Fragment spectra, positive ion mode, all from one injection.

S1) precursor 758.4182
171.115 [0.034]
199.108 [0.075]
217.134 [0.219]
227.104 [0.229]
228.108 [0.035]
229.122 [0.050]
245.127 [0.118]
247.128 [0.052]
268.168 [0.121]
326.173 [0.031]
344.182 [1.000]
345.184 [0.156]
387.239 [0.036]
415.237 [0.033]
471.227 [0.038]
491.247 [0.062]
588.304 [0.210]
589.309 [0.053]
Ion C37H56N7O10+, likely [M+H]+ of C37H55N7O10; structure open. Class: Carboxylic acids and derivatives. (p = 0.88). RT 2.8 min.
Peak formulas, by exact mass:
- m/z 229.122 C15H17O2+
- m/z 217.134 C13H17N2O+
- m/z 199.108 C9H15N2O3+
Chance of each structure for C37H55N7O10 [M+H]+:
- CC(NC(=O)C(N)C(C)C)C(=O)N1CCCC1C(=O)NC(Cc1ccccc1)C(=O)N1CCCC1C(=O)NC(CCC(=O)O)C(=O)NC(C(=O)O)C(C)C (in silico), p=22%
- other, p=78%

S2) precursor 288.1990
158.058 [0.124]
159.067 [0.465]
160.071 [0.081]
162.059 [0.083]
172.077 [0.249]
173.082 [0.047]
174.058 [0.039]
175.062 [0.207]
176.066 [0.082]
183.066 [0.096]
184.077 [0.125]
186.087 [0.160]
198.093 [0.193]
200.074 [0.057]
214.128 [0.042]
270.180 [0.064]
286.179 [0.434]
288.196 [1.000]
Ion formula C18H26NO2+; adduct and structure open. RT 4.2 min.

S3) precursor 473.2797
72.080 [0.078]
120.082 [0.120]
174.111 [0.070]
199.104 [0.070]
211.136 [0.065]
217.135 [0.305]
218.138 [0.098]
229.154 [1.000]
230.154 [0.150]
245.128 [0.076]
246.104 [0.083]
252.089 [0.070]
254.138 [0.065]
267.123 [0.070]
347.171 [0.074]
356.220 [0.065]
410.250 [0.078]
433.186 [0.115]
Ion C25H37N4O5+, likely [M+H]+ of C25H36N4O5; structure open. Class: Polypeptides. This scan alone may not settle the call. (p = 0.84). RT 2.8 min.
Peak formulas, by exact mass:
- m/z 347.171 C17H23N4O4+
- m/z 254.138 C13H20NO4+
- m/z 246.104 C16H12N3+
- m/z 245.128 C14H17N2O2+
- m/z 230.154 C15H20NO+
- m/z 229.154 C11H21N2O3+
- m/z 217.135 C13H17N2O+
- m/z 199.104 C4H15N4O5+
- m/z 174.111 C8H16NO3+
- m/z 120.082 C8H10N+
- m/z 72.080 C4H10N+
Chance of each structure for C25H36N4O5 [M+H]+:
- CCC(C)C(NC(=O)C1CCCN1C(=O)C(Cc1ccccc1)NC(=O)C1CCCN1)C(=O)O (in silico), p=15%
- CC(C)CC(NC(=O)C1CCCN1C(=O)C(Cc1ccccc1)NC(=O)C1CCCN1)C(=O)O (in silico), p=3%
- other, p=82%

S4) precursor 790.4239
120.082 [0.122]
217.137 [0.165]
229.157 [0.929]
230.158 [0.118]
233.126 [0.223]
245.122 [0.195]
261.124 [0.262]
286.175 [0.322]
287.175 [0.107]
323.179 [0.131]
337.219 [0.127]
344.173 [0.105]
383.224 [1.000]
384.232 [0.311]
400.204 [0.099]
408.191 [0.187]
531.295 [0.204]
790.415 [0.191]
Best ion formula, uncertain: C41H56N7O9+. This scan alone may not settle the call. (p = 0.53). RT 3.0 min.
Peak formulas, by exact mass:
- m/z 790.415 C41H56N7O9+ (precursor)
- m/z 261.124 C14H17N2O3+
- m/z 233.126 C8H17N4O4+
- m/z 120.082 C8H10N+
Chance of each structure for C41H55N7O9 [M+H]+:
- CCC(C)C(NC(=O)C1CCCN1C(=O)CNC(=O)C1CCCN1C(=O)C(Cc1ccccc1)NC(=O)C1CCCN1C(=O)C(N)Cc1ccc(O)cc1)C(=O)O, p=27%
- other, p=73%

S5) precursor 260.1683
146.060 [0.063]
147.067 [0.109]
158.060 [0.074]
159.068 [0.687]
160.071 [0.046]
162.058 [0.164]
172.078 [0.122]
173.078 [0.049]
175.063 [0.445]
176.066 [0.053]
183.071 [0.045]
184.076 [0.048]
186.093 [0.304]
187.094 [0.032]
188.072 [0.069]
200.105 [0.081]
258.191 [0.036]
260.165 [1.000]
Probably not a sample metabolite as such: calcium adduct ion, CaC15H26N+. (p = 0.70). RT 3.7 min.

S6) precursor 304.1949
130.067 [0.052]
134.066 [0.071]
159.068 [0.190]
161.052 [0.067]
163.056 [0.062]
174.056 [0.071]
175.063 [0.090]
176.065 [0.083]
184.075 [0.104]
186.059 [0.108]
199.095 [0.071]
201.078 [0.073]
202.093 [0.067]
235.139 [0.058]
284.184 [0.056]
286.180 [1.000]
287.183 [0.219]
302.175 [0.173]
Best ion formula, uncertain: C18H26NO3+. (p = 0.75). RT 4.0 min.
Peak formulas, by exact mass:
- m/z 286.180 C18H24NO2+
- m/z 174.056 C10H8NO2+
- m/z 163.056 C13H7+
- m/z 130.067 C9H8N+

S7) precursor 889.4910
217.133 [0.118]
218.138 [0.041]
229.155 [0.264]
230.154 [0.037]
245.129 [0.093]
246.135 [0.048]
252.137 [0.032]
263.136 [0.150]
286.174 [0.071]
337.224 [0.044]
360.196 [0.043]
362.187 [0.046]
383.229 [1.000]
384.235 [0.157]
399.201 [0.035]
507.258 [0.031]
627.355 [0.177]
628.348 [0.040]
Tentatively CCC(C)C(NC(=O)C1CCCN1C(=O)CNC(=O)C1CCCN1C(=O)C(Cc1ccccc1)NC(=O)C1CCCN1C(=O)C(Cc1ccc(O)cc1)NC(=O)C(N)C(C)C)C(=O)O or a related isomer (C46H64N8O10, [M+H]+). (p = 0.51). RT 3.1 min.
Peak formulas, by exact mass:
- m/z 229.155 C11H21N2O3+
- m/z 217.133 C13H17N2O+
Chance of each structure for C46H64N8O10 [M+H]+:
- CCC(C)C(NC(=O)C1CCCN1C(=O)CNC(=O)C1CCCN1C(=O)C(Cc1ccccc1)NC(=O)C1CCCN1C(=O)C(Cc1ccc(O)cc1)NC(=O)C(N)C(C)C)C(=O)O, p=38%
- other, p=62%

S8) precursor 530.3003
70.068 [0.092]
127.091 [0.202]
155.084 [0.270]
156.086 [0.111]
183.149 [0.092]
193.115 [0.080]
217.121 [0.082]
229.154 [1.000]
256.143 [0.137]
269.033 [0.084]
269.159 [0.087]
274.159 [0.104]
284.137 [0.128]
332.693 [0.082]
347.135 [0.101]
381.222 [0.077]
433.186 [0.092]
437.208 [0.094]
Best ion formula, uncertain: C27H40N5O6+. (p = 0.58). RT 3.0 min.
Peak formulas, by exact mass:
- m/z 437.208 C25H29N2O5+
- m/z 347.135 C16H19N4O5+
- m/z 274.159 C20H20N+
- m/z 256.143 C15H18N3O+
- m/z 229.154 C11H21N2O3+
- m/z 217.121 C14H17O2+
- m/z 183.149 C10H19N2O+
- m/z 155.084 C12H11+
Chance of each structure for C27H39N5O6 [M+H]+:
- CCC(C)C(NC(=O)C1CCCN1C(=O)C(Cc1ccccc1)NC(=O)C1CCCN1C(=O)CN)C(=O)O, p=21%
- CC(C)CC(NC(=O)C1CCCN1C(=O)C(Cc1ccccc1)NC(=O)C1CCCN1C(=O)CN)C(=O)O, p=4%
- other, p=75%

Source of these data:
Organism or sample type: Pseudomonas aeruginosa
Mass spectrometer: microTOF LC
Sample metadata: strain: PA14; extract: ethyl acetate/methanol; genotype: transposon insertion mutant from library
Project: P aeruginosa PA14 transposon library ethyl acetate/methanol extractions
